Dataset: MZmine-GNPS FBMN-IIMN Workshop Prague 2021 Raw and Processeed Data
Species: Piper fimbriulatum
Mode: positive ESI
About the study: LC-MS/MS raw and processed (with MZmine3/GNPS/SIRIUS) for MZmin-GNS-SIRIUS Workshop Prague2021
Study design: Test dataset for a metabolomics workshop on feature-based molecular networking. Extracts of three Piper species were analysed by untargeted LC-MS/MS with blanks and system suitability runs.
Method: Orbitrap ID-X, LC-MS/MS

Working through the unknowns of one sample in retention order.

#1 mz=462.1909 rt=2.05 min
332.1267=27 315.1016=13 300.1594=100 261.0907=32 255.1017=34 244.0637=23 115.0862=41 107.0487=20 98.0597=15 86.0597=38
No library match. No formula scored well. Small ions: 115.0862 C5H11N2O+, 107.0487 C7H7O+, 98.0597 C5H8NO+, 86.0597 C4H8NO+.

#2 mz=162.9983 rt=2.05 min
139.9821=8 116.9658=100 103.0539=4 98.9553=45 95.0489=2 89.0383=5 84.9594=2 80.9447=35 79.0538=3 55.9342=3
Reads as inorganic or metal-containing ion.

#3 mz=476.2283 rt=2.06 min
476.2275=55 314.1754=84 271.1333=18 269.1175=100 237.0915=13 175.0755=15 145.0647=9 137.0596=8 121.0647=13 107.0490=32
Ion formula probably C25H34NO8+.
Possible structures for C25H34NO8 [M]+ (probability): COc1cc2c(cc1O)C(Cc1ccc(OC3OC(CO)C(O)C(O)C3O)cc1)[N+](C)(C)CC2: 18% | not listed: 82%
Peak formulas, by exact mass: m/z 476.2275 C25H34NO8+ precursor | m/z 314.1754 C19H24NO3+ | m/z 269.1175 C17H17O3+ | m/z 175.0755 C11H11O2+ | m/z 145.0647 C10H9O+ | m/z 137.0596 C8H9O2+ | m/z 121.0647 C8H9O+ | m/z 107.0490 C7H7O+

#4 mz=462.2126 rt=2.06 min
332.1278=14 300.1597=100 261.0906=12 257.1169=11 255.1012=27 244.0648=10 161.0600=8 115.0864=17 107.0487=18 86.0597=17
Ion C24H32NO8+, likely [M+H]+ of C24H31NO8; structure open.
Peak formulas, by exact mass: m/z 332.1278 C21H18NO3+ | m/z 300.1597 C18H22NO3+ | m/z 257.1169 C16H17O3+ | m/z 255.1012 C16H15O3+ | m/z 161.0600 C10H9O2+ | m/z 107.0487 C7H7O+ | m/z 86.0597 C4H8NO+

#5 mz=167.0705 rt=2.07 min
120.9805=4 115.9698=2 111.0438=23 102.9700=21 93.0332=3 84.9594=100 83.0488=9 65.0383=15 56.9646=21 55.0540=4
Ion C9H11O3+, likely [M+H]+ of C9H10O3; structure open. Some main peaks are unassigned, so the spectrum may be mixed.

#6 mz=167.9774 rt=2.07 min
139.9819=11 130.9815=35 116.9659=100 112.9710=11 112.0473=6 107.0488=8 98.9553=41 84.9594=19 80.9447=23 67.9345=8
Reads as inorganic or metal-containing ion.

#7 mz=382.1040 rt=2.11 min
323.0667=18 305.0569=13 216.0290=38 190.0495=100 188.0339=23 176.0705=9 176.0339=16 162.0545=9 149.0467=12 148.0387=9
Ion formula probably C19H16N3O6+.
Peak formulas, by exact mass: m/z 216.0290 C11H6NO4+ | m/z 190.0495 C10H8NO3+ | m/z 188.0339 C10H6NO3+ | m/z 176.0705 C10H10NO2+ | m/z 176.0339 C9H6NO3+ | m/z 162.0545 C9H8NO2+ | m/z 149.0467 C8H7NO2+• | m/z 148.0387 C8H6NO2+

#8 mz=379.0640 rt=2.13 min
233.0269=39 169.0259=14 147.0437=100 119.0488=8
Tentatively Coumaroyl + C6H9O8, O=C(C=Cc1ccc(O)cc1)OC(C(=O)O)C(O)C(O)C(O)C(=O)O (C15H16O10, [M+Na]+).
Possible structures for C15H16O10 [M+Na]+ (probability): Coumaroyl + C6H9O8, O=C(C=Cc1ccc(O)cc1)OC(C(=O)O)C(O)C(O)C(O)C(=O)O: 67% | not listed: 33%
Peak formulas, by exact mass: m/z 233.0269 C6H10NaO8+ | m/z 169.0259 C9H6NaO2+ | m/z 147.0437 C9H7O2+ | m/z 119.0488 C8H7O+
